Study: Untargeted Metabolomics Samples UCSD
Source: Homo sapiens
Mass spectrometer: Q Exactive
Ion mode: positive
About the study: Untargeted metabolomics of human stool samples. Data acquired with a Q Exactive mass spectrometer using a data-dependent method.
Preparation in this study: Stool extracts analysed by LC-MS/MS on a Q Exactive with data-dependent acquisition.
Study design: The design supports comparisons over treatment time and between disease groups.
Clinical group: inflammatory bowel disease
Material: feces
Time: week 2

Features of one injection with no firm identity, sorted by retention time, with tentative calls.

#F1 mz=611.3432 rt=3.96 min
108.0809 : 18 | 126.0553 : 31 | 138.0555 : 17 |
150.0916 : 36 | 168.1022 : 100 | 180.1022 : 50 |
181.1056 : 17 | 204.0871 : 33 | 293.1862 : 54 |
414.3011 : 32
Likely formula C33H46N4O7 ([M+H]+, ion C33H47N4O7+). A better scan would help confirm this.
Fragment ions: 108.0809 C7H10N+; 126.0553 C6H8NO2+; 138.0555 C7H8NO2+; 150.0916 C9H12NO+; 168.1022 C9H14NO2+; 180.1022 C10H14NO2+; 204.0871 C8H14NO5+; 293.1862 C16H25N2O3+; 414.3011 C26H40NO3+ (loss of C7H7N3O4)

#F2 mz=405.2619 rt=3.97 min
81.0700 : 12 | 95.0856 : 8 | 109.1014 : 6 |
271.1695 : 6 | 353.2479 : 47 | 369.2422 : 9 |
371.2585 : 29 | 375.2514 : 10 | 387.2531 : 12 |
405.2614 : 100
Tentative composition C22H38NaO5+.

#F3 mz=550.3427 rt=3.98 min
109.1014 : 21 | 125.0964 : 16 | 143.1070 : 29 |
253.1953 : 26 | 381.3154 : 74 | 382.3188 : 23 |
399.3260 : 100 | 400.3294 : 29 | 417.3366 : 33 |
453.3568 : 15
Composition C27H52NO8S+; not identified further.

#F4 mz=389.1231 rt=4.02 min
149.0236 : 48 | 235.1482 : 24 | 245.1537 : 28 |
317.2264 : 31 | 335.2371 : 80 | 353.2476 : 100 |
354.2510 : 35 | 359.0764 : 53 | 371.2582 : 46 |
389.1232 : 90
Likely formula C20H20O8 ([M+H]+, ion C20H21O8+). Likely class: Flavonoids. A better scan would help confirm this.
Fragment ions: 149.0236 C8H5O3+; 359.0764 C18H15O8+ (loss of C2H6); 389.1232 C20H21O8+ (precursor)

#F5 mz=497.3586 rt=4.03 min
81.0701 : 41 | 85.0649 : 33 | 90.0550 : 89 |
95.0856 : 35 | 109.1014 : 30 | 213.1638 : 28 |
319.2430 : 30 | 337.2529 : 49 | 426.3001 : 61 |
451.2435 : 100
Composition C27H49N2O6+; not identified further. Likely class: Steroids and steroid derivatives.
Fragment ions: 81.0701 C6H9+; 85.0649 C5H9O+; 90.0550 C3H8NO2+; 95.0856 C7H11+; 109.1014 C8H13+; 213.1638 C16H21+; 319.2430 C24H31+ (loss of C3H18N2O6); 337.2529 C24H33O+ (loss of C3H16N2O5); 426.3001 C27H40NO3+ (loss of H9NO3)

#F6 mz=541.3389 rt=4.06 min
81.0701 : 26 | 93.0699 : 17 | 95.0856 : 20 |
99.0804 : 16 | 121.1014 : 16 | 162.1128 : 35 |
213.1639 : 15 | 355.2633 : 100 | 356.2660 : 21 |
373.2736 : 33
Tentative composition C29H49O9+. This ion alone may not settle the call.
Fragment ions: 81.0701 C6H9+; 93.0699 C7H9+; 95.0856 C7H11+; 99.0804 C6H11O+; 121.1014 C9H13+; 213.1639 C16H21+; 373.2736 C24H37O3+ (loss of C5H12O6)

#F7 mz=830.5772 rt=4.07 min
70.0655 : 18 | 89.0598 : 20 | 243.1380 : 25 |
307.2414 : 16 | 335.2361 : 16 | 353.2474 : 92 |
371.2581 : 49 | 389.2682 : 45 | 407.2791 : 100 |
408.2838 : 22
Tentatively 3-alpha-7-beta-12-keto, CC(CCC(=O)O)C1CCC2C3C(O)CC4CC(O)CCC4(C)C3CC(=O)C12C or a related isomer (C24H38O5, [2M+NH4]+). This ion alone may not settle the call.
Fragment ions: 70.0655 C4H8N+; 243.1380 C16H19O2+; 307.2414 C23H31+; 353.2474 C24H33O2+; 371.2581 C24H35O3+; 389.2682 C24H37O4+; 407.2791 C24H39O5+

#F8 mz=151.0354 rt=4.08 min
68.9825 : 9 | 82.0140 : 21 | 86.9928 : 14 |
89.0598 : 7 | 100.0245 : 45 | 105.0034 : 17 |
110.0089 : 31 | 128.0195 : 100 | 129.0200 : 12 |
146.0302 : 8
Likely magnesium adduct ion: MgC5H7N2O2+.
